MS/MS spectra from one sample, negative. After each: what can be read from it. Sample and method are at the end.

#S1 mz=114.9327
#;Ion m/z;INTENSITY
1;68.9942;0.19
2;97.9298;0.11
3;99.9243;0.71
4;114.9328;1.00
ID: Reads as inorganic or metal-containing ion. This scan alone may not settle the call. Retention 734 s. Energy setting: 21.5.

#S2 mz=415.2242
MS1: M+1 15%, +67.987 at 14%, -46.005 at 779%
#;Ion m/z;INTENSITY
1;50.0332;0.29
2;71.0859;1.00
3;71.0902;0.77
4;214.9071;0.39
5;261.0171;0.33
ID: Best ion formula, uncertain: C23H31N2O5-. This scan alone may not settle the call. Some main peaks are unassigned, so the spectrum may be mixed. Retention 738 s. Energy setting: 21.5.

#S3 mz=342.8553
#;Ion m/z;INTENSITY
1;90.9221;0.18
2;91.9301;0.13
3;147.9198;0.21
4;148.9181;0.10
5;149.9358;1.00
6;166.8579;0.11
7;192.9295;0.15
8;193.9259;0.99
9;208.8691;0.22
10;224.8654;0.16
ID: Reads as inorganic or metal-containing ion. Retention 735 s. Energy setting: 21.5.

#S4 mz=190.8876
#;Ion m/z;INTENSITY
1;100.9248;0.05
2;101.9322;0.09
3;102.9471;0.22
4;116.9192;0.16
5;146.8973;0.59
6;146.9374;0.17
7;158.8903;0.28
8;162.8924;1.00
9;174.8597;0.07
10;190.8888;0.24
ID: Reads as inorganic or metal-containing ion. The spectrum may be mixed. Retention 736 s. Energy setting: 21.5.

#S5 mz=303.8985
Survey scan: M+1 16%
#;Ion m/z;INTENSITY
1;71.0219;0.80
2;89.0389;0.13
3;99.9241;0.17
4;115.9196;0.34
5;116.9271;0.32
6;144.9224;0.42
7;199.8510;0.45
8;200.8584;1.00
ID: Reads as inorganic or metal-containing ion. Retention 735 s. Energy setting: 21.5.

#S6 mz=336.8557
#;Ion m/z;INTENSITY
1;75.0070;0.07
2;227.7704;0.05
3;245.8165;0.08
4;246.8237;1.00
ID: Reads as inorganic or metal-containing ion. Retention 740 s. Energy setting: 21.5.

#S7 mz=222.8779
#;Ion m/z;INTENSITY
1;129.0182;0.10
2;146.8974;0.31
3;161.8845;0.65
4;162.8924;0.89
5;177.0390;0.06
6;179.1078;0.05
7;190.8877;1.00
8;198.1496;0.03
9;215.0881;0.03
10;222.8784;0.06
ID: Reads as inorganic or metal-containing ion. Retention 735 s. Energy setting: 21.5.

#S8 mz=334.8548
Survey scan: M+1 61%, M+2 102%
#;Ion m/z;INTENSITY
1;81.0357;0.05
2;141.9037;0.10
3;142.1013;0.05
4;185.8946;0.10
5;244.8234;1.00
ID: Reads as inorganic or metal-containing ion. Retention 740 s. Energy setting: 21.5.

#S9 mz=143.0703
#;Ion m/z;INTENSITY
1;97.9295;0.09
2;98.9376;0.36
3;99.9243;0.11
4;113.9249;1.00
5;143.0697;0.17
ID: Reads as inorganic or metal-containing ion. The spectrum may be mixed. Retention 740 s. Energy setting: 21.5.

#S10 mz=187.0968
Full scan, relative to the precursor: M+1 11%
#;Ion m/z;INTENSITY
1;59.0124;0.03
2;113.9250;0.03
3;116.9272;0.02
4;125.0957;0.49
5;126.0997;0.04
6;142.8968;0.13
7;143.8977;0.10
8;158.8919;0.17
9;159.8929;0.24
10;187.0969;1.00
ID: Reads as inorganic or metal-containing ion. This scan alone may not settle the call. Retention 737 s. Energy setting: 21.5.

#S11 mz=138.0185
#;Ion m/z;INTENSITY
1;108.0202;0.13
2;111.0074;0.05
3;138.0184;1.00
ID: Reads as inorganic or metal-containing ion. This scan alone may not settle the call. Retention 735 s. Energy setting: 21.5.

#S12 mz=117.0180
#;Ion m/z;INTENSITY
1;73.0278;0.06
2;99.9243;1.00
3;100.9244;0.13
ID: Reads as inorganic or metal-containing ion. The spectrum may be mixed. Retention 738 s. Energy setting: 21.5.

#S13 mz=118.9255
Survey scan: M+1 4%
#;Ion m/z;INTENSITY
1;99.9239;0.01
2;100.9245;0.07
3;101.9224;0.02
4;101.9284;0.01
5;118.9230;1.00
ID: Reads as inorganic or metal-containing ion. Retention 738 s. Energy setting: 21.5.

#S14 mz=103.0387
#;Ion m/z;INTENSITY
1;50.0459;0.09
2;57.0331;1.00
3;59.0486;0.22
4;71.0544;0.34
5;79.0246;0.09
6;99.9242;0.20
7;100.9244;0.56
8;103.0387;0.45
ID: Mass differences fit CH2O2 to 57.0331. The spectrum may be mixed. Retention 733 s. Energy setting: 21.5.

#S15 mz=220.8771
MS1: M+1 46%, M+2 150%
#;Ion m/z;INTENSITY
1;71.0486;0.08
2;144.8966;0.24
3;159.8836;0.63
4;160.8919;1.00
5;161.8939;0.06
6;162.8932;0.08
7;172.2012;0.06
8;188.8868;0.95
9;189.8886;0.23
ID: Reads as inorganic or metal-containing ion. Retention 739 s. Energy setting: 21.5.

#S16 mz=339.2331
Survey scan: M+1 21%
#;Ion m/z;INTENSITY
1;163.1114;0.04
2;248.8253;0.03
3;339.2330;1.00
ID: [M-H]- of C23H32O2, probably 2,2`-Methylenebis(6-tert-butyl-p-cresol), Cc1cc(Cc2cc(C)cc(C(C)(C)C)c2O)c(O)c(C(C)(C)C)c1. Retention 739 s. Energy setting: 21.5.

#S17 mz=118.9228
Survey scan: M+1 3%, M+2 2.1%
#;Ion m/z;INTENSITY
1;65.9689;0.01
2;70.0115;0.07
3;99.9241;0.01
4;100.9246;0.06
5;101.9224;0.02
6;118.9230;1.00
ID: Reads as inorganic or metal-containing ion. Retention 734 s. Energy setting: 21.5.

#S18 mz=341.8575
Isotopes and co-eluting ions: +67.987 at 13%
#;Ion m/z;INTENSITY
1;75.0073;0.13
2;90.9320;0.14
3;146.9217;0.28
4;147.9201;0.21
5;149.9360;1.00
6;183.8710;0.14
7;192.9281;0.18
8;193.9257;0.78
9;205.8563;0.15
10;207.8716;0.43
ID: Reads as inorganic or metal-containing ion. Retention 736 s. Energy setting: 21.5.

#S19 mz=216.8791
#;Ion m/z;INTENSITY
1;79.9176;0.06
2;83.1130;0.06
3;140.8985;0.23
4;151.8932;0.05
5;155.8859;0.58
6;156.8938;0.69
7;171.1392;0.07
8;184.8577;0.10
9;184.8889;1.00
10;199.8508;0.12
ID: Reads as inorganic or metal-containing ion. Retention 738 s. Energy setting: 21.5.

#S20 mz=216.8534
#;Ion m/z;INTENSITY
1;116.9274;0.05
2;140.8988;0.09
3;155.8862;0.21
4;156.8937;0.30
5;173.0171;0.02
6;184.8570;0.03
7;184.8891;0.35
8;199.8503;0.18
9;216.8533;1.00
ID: Reads as inorganic or metal-containing ion. Retention 741 s. Energy setting: 21.5.

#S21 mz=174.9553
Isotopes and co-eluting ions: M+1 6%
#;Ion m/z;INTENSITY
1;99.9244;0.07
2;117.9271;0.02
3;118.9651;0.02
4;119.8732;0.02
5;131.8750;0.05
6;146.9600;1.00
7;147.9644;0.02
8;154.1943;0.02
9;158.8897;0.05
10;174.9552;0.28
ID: Reads as inorganic or metal-containing ion. Retention 741 s. Energy setting: 21.5.

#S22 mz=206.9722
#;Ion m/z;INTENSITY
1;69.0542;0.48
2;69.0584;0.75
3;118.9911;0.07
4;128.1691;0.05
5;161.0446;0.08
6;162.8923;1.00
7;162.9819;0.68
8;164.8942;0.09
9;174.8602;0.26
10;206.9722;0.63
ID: Reads as inorganic or metal-containing ion. The spectrum may be mixed. Retention 740 s. Energy setting: 21.5.

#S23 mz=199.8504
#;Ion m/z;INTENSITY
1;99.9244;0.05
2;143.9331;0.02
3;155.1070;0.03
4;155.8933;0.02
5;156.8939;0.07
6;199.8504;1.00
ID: Reads as inorganic or metal-containing ion. Retention 735 s. Energy setting: 21.5.

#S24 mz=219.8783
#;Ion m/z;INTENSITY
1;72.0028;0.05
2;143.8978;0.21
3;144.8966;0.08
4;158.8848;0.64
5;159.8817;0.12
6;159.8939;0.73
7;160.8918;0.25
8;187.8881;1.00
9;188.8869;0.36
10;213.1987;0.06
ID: Reads as inorganic or metal-containing ion. Retention 741 s. Energy setting: 21.5.

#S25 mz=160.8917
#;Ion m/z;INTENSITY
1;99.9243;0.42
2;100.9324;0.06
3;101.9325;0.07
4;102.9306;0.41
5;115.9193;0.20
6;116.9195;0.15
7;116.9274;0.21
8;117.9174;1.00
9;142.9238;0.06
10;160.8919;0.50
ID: Reads as inorganic or metal-containing ion. The spectrum may be mixed. Retention 735 s. Energy setting: 21.5.

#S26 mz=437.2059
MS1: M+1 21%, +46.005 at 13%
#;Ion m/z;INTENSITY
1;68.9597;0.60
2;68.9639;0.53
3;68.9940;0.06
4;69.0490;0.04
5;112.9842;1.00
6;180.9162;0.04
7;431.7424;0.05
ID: Best ion formula, uncertain: C23H30N2NaO5-. This ion alone may not settle the call. Some main peaks are unassigned, so the spectrum may be mixed. Retention 733 s. Energy setting: 21.5.

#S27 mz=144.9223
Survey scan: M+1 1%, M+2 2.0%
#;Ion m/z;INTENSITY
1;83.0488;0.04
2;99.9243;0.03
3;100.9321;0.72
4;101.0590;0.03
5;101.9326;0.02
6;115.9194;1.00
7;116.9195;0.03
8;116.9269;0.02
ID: Reads as inorganic or metal-containing ion. Retention 732 s. Energy setting: 21.5.

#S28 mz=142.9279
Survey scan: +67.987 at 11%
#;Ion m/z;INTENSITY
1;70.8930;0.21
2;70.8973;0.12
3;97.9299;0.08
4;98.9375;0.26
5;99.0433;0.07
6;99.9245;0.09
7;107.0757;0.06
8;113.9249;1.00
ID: Reads as inorganic or metal-containing ion. Retention 734 s. Energy setting: 21.5.

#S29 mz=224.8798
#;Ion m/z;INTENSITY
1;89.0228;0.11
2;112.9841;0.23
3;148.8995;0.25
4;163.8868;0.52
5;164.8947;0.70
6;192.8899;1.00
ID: Reads as inorganic or metal-containing ion. Retention 738 s. Energy setting: 21.5.

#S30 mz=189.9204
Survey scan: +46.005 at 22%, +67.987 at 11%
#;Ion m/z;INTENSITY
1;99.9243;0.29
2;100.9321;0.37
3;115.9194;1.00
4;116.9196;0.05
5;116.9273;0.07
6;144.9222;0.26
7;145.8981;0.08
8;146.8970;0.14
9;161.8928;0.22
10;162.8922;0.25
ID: Reads as inorganic or metal-containing ion. Retention 741 s. Energy setting: 21.5.

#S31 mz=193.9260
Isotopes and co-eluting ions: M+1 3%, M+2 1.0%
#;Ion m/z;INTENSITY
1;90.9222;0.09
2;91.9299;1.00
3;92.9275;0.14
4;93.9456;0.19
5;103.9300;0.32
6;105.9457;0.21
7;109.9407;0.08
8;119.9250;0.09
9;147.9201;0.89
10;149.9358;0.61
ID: Reads as inorganic or metal-containing ion. Retention 737 s. Energy setting: 21.5.

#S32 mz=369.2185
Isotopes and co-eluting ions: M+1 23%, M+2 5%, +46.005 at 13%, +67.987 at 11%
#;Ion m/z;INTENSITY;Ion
1;50.9554;0.14;
2;51.0019;0.13;
3;87.9829;0.15;
4;233.1658;0.59;C14H21N2O- (C8H8O2 lost)
5;235.0516;0.15;
6;295.1818;1.00;C19H23N2O- (C3H6O2 lost)
7;299.2138;0.13;C19H27N2O- (C3H2O2 lost)
ID: Best ion formula, uncertain: C22H29N2O3-. This scan alone may not settle the call. Retention 737 s. Energy setting: 21.5.

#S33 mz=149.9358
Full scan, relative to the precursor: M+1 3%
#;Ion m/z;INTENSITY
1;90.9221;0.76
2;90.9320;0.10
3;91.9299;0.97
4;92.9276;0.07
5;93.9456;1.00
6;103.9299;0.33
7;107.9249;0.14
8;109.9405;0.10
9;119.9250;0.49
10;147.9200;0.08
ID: Reads as inorganic or metal-containing ion. Retention 739 s. Energy setting: 21.5.

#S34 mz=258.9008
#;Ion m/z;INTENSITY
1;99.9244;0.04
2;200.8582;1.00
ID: Reads as inorganic or metal-containing ion. This scan alone may not settle the call. Retention 734 s. Energy setting: 21.5.

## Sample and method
Species: Solanum lycopersicum
Mass spectrometer: Thermo Q Exactive Plus Orbitrap
Study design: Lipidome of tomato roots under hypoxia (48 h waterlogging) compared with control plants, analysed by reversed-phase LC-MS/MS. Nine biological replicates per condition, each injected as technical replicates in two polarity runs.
Sample: method: C30 reversed phase, negative mode; treatment: hypoxia (48 h waterlogging); material: roots; strain: Moneymaker; extract: isopropanol/chloroform/methanol lipid extraction
Title: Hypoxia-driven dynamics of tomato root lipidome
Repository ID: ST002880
